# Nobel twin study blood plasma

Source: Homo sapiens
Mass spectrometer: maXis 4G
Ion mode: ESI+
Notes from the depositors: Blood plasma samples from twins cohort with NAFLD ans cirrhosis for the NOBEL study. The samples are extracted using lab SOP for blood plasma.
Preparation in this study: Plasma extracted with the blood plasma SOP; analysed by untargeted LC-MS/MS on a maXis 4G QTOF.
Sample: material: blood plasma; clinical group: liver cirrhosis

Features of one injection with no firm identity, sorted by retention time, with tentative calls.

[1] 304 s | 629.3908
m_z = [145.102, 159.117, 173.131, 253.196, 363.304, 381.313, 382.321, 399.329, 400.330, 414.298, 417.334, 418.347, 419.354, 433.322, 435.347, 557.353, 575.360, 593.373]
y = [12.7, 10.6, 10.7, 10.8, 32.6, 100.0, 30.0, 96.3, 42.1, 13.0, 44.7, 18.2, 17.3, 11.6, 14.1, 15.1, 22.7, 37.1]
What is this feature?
Ion C33H57O11+, likely [M+H]+ of C33H56O11; structure open.

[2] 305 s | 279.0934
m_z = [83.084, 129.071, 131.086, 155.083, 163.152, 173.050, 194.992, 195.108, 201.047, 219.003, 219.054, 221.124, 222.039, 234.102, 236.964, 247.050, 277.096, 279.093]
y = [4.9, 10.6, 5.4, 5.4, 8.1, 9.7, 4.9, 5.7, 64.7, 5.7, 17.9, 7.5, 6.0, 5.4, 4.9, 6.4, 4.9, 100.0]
annotation = ["", "", "", "", "", "", "", "", "C12H10OP+ (loss of C6H6)", "", "", "", "", "", "", "", "", "precursor"]
What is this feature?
Tentatively Triphenylphosphine oxide, O=P(c1ccccc1)(c1ccccc1)c1ccccc1 (C18H15OP, [M+H]+). Likely class: Benzene and substituted derivatives. (p = 0.56).
Ranked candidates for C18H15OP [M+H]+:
  56% Triphenylphosphine oxide, O=P(c1ccccc1)(c1ccccc1)c1ccccc1
  44% other

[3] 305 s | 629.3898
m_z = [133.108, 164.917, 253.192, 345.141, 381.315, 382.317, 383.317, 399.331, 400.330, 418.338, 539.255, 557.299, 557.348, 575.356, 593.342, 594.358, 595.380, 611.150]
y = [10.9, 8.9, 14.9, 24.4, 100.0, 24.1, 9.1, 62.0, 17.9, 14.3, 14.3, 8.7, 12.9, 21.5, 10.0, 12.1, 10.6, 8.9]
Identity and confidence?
Best ion formula, uncertain: C33H57O11+. A better scan would help confirm this.

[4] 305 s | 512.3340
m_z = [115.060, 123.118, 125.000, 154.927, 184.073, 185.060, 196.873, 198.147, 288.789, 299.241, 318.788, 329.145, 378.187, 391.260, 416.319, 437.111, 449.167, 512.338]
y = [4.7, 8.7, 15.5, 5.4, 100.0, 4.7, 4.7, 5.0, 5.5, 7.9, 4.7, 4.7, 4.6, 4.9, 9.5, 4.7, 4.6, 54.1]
annotation = ["", "", "C2H6O4P+", "", "C5H15NO4P+", "C12H9O2+", "", "", "", "", "", "", "", "C20H40O5P+", "", "", "", "precursor"]
Best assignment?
Best ion formula, uncertain: C24H51NO8P+. (p = 0.53)

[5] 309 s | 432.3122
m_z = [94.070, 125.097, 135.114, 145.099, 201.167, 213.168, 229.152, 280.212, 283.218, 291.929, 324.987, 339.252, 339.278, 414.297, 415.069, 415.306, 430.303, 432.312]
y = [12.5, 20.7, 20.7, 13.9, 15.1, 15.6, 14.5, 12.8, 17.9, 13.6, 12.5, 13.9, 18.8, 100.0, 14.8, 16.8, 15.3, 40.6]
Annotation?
Best ion formula, uncertain: C26H42NO4+. Much of the strong signal is not assigned to this ion.

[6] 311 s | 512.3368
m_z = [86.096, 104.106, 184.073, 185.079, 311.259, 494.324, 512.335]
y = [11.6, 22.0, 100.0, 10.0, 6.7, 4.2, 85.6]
annotation = ["C5H12N+", "", "C5H15NO4P+", "", "C19H35O3+", "C24H49NO7P+ (loss of H2O)", "precursor"]
What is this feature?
Ion C24H51NO8P+, likely [M+H]+ of C24H50NO8P; structure open. Likely class: Glycerophospholipids. (p = 0.78)

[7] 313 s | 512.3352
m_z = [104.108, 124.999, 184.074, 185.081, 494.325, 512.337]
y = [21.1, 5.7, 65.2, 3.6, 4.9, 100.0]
annotation = ["C5H14NO+", "", "C5H15NO4P+", "", "C24H49NO7P+ (loss of H2O)", "precursor"]
Annotation?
Tentatively the lipid LPC 16:0;O (C24H50NO8P, [M+H]+). (p = 0.95)

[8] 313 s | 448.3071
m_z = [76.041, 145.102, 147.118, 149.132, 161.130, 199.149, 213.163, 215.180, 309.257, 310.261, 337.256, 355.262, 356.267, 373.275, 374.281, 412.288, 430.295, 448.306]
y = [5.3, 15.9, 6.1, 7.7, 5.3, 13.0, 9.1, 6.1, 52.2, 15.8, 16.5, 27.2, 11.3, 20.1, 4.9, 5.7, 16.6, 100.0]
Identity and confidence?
Ion formula C26H42NO5+; adduct and structure open. A better scan would help confirm this.

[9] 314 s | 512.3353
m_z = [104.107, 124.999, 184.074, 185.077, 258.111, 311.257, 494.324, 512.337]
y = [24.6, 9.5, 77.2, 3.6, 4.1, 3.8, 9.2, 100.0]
annotation = ["C5H14NO+", "C2H6O4P+", "C5H15NO4P+", "", "C8H21NO6P+", "", "C24H49NO7P+ (loss of H2O)", "precursor"]
Identity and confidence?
Tentatively the lipid LPC 16:0;O (C24H50NO8P, [M+H]+). (p = 0.95)

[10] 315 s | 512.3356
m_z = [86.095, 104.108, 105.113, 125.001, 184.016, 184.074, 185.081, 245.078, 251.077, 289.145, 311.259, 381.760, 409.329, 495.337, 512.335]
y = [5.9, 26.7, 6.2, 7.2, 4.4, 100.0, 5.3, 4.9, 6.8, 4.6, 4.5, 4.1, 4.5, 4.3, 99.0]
annotation = ["", "C5H14NO+", "", "", "C7H7NO3P+", "C5H15NO4P+", "C9H13O4+", "C7H18O7P+", "", "", "C19H35O3+", "", "", "", "precursor"]
What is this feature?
Ion C24H51NO8P+, likely [M+H]+ of C24H50NO8P; structure open. Likely class: Glycerophospholipids. (p = 0.80)

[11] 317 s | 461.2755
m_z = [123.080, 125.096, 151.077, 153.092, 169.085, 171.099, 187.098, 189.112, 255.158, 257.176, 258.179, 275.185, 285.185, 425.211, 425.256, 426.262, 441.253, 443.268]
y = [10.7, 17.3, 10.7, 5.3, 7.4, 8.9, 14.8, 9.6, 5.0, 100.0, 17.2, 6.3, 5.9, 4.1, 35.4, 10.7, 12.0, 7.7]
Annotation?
Losses from the precursor: 2 H2O to 425.256. Fragments with one fitting formula: 153.092 C9H13O2+, 151.077 C9H11O2+. Candidate ion formulas, none certain: C24H37N4O5+ (score 0.11, explains 87%). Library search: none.

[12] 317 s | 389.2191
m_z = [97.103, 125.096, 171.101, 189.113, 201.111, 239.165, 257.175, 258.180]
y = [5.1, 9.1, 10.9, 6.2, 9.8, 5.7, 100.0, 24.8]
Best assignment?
Losses from the precursor: C5H8O4 to 257.175. Candidate ion formulas, none certain: C20H29N4O4+ (score 0.15, explains 66%). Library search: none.

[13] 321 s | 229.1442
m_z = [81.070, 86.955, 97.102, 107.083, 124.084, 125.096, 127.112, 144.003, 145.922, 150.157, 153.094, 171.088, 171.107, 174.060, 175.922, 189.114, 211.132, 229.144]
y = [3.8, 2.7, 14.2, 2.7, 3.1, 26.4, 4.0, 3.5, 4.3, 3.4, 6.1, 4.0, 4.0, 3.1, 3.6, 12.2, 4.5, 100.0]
annotation = ["C6H9+", "", "C7H13+", "", "", "C8H13O+", "C8H15O+", "", "", "", "", "", "", "", "", "C9H17O4+ (loss of C3H4)", "", "precursor"]
What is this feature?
Best ion formula, uncertain: C12H21O4+. (p = 0.80)

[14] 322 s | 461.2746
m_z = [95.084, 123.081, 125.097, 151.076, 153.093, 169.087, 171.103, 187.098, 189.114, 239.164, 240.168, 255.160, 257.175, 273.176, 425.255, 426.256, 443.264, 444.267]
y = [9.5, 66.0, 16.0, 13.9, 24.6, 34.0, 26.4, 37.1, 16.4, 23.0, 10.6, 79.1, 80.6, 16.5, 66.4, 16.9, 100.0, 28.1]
annotation = ["", "C8H11O+", "C8H13O+", "C9H11O2+", "", "C9H13O3+", "C9H15O3+", "C9H15O4+", "C9H17O4+", "C14H23O3+", "", "C14H23O4+", "C14H25O4+", "", "C23H37O7+ (loss of 2 H2O)", "", "C23H39O8+ (loss of H2O)", ""]
Best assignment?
Best ion formula, uncertain: C23H41O9+. (p = 0.69)

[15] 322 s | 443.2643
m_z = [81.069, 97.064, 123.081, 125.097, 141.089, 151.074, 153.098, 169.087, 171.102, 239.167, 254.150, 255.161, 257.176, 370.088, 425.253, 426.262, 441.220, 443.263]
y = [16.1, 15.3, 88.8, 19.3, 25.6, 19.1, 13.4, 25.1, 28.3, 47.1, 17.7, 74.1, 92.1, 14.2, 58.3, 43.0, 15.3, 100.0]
annotation = ["", "", "C8H11O+", "C8H13O+", "", "", "", "C9H13O3+", "C9H15O3+", "", "", "C14H23O4+", "C14H25O4+", "", "C23H37O7+ (loss of H2O)", "C23H38O7+•", "", "precursor"]
Best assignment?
Best ion formula, uncertain: C23H39O8+. (p = 0.55)

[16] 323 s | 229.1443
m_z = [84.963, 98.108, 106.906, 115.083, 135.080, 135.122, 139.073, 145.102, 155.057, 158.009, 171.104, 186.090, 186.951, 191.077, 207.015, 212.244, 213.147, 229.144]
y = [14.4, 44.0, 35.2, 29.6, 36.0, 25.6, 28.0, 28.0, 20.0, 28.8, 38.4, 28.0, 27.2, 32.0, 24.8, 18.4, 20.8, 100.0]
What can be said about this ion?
Best ion formula, uncertain: C12H21O4+. A better scan would help confirm this. Much of the strong signal is not assigned to this ion.

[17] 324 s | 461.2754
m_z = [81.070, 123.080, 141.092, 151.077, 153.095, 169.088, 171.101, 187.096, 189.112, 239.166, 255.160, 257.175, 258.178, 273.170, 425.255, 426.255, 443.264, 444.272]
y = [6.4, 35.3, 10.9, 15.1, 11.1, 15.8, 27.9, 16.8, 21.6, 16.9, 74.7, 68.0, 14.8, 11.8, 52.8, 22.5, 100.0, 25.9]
annotation = ["C6H9+", "C8H11O+", "C8H13O2+", "C9H11O2+", "", "", "", "", "C9H17O4+", "C14H23O3+", "C14H23O4+", "C14H25O4+", "", "C14H25O5+", "C23H37O7+ (loss of 2 H2O)", "", "C23H39O8+ (loss of H2O)", "C23H40O8+•"]
Annotation?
Best ion formula, uncertain: C23H41O9+. (p = 0.69)

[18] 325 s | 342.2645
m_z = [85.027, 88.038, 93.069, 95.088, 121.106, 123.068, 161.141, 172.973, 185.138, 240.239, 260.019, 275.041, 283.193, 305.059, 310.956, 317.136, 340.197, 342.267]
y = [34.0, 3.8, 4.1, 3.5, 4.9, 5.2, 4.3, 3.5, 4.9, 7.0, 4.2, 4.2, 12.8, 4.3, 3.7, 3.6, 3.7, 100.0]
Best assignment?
Ion formula C19H36NO4+; adduct and structure open. A better scan would help confirm this.

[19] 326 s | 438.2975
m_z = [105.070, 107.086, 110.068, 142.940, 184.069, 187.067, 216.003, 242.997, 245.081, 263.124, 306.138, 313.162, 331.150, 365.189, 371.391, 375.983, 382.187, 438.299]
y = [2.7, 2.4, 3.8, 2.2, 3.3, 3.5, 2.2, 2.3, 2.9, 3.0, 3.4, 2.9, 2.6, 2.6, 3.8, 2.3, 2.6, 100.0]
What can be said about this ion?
Ion formula C26H41NNaO3+; adduct and structure open. Another ion of the same compound would help confirm this.

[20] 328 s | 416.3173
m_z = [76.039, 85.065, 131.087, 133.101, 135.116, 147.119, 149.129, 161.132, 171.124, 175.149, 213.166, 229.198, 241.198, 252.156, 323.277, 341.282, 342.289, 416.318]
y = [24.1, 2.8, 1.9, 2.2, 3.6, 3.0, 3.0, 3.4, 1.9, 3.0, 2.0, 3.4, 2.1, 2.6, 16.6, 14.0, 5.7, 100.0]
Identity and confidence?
Ion formula C26H42NO3+; adduct and structure open. A better scan would help confirm this.

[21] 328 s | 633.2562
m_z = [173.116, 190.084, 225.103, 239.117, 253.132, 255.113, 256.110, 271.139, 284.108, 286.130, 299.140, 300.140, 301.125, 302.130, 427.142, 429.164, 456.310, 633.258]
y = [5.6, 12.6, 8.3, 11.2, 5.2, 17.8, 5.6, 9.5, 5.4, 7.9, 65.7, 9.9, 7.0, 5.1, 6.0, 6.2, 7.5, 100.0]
annotation = ["", "", "C14H13N2O+", "C12H17NO4+•", "", "C15H15N2O2+", "", "C10H23O8+", "", "C13H20NO6+", "C17H19N2O3+", "", "", "C19H16N3O+", "", "C17H25N4O9+", "", "precursor"]
Identity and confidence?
Best ion formula, uncertain: C33H37N4O9+. This spectrum alone may not be enough to confirm it. (p = 0.65)

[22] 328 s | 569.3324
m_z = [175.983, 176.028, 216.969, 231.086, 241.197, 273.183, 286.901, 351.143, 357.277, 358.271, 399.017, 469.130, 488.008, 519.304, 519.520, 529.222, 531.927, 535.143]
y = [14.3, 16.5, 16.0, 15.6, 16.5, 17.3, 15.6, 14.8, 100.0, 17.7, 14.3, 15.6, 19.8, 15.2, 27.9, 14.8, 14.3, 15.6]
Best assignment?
Ion formula C30H49O10+; adduct and structure open. A better scan would help confirm this. Much of the strong signal is not assigned to this ion.

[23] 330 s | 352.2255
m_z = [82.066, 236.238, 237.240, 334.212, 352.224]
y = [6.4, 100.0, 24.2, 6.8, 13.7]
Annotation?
Ion formula C16H35NO5P+; adduct and structure open. A better scan would help confirm this. Much of the strong signal is not assigned to this ion.

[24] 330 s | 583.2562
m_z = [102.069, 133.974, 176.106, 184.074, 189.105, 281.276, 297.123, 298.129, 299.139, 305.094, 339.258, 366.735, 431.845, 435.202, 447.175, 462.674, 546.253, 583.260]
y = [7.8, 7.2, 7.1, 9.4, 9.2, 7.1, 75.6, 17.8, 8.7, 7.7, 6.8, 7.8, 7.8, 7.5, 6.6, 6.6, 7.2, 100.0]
annotation = ["", "", "", "", "", "", "C17H17N2O3+", "", "C17H19N2O3+", "C18H13N2O3+", "", "", "", "C24H27N4O4+", "", "", "", "precursor"]
Which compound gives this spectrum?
Ion C33H35N4O6+, likely [M+H]+ of C33H34N4O6; structure open. (p = 0.89)

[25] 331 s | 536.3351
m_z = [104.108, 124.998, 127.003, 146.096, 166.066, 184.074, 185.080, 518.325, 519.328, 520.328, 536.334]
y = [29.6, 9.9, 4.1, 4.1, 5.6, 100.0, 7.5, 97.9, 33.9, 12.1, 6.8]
annotation = ["C5H14NO+", "", "C5H3O4+", "", "C12H8N+", "C5H15NO4P+", "C9H13O4+", "C26H49NO7P+ (loss of H2O)", "", "", "precursor"]
What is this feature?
Ion C26H51NO8P+, likely [M+H]+ of C26H50NO8P; structure open. Likely class: Glycerophospholipids. (p = 0.79)
